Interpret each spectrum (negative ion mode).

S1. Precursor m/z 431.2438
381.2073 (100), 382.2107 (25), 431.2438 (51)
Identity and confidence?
Best ion formula, uncertain: C25H35O6-.
Annotated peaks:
431.2438 C25H35O6- (precursor)
381.2073 C24H29O4-

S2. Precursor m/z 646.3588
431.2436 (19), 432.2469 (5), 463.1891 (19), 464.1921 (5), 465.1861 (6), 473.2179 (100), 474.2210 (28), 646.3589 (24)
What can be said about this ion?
C30H53ClN5O8-; most likely C30H53N5O8 as [M+Cl]-. No structure assigned. Class: Peptidomimetics. A better scan would help confirm this.
Annotated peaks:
646.3589 C30H53ClN5O8- (precursor)
473.2179 C21H34ClN4O6-
431.2436 C20H36ClN4O4-

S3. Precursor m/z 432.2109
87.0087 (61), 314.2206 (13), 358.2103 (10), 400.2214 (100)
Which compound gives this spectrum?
Ion formula C24H31O7-; adduct and structure open. The selected precursor is its M+1 isotope peak.
